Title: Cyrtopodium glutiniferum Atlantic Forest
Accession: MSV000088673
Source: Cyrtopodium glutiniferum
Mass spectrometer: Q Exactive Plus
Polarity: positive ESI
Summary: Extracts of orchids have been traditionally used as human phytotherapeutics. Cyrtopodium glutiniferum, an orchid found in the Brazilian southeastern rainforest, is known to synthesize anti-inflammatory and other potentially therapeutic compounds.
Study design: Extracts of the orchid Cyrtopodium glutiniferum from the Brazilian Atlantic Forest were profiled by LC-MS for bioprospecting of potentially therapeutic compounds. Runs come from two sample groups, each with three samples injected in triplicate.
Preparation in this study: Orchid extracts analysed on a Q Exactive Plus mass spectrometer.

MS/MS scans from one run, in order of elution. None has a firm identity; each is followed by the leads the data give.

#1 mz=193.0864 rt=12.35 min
[58.0660] 16 / [69.0343] 9 = C4H5O+ / [79.0550] 11 = C6H7+ / [82.0659] 35 / [86.0607] 9 / [91.0550] 18 = C7H7+ / [93.0706] 10 = C7H9+ / [94.0659] 23 / [95.0862] 10 = C7H11+ / [98.0608] 49 / [103.0548] 9 = C8H7+ / [105.0706] 88 = C8H9+ / [106.0737] 13 / [107.0861] 10 = C8H11+ / [108.0450] 14 / [110.0607] 19 / [115.0551] 11 = C9H7+ / [119.0861] 14 = C9H11+ / [126.0557] 10 / [133.0653] 76 = C9H9O+ / [133.1015] 27 / [134.0687] 15 / [135.0446] 59 = C8H7O2+ / [135.1173] 12 / [138.0554] 99 / [147.1166] 11 / [148.0762] 14 / [148.1124] 31 / [161.0602] 100 = C10H9O2+ / [162.0636] 17 / [166.0871] 14 / [175.0884] 9 / [175.1116] 10 / [175.1493] 10 / [176.0707] 14 / [193.0855] 20 = precursor
Call: The ion is C11H13O3+. A better scan would help confirm this. (p = 0.98)

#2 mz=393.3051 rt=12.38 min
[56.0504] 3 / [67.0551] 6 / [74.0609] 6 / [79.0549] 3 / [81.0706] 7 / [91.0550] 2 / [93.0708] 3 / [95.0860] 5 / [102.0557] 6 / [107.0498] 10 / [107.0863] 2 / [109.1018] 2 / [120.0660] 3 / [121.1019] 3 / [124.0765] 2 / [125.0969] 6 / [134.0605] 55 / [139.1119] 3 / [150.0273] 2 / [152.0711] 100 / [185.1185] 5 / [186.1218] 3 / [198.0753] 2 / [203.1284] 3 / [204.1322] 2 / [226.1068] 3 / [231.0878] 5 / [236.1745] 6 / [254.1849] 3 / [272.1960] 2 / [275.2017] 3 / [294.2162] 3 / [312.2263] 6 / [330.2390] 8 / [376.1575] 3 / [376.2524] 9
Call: Low-mass fragments fit 152.0711 C8H10NO2+, 134.0605 C8H8NO+, 125.0969 C8H13O+, 107.0498 C7H7O+, 102.0557 C4H8NO2+, 95.0860 C7H11+, 81.0706 C6H9+, 74.0609 C3H8NO+. Formula: undetermined. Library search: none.

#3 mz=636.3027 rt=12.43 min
[70.0658] 14 = C4H8N+ / [86.0971] 29 = C5H12N+ / [87.0447] 13 = C4H7O2+ / [89.0605] 98 = C4H9O2+ / [101.0606] 7 = C5H9O2+ / [102.0559] 7 = C4H8NO2+ / [133.0864] 47 = C6H13O3+ / [136.0766] 7 = C8H10NO+ / [167.0707] 100 = C9H11O3+ / [170.0744] 6 / [175.0365] 10 / [177.1131] 21 = C8H17O4+ / [181.0870] 8 = C10H13O3+ / [193.0866] 8 = C11H13O3+ / [205.0481] 38 / [223.9252] 7 / [361.1658] 14 = C20H25O6+ / [389.1621] 46 = C21H25O7+ / [390.1664] 8 / [421.1839] 9 / [472.3699] 7 / [599.3093] 6
Call: Ion formula probably C32H46NO12+. (p = 0.51)
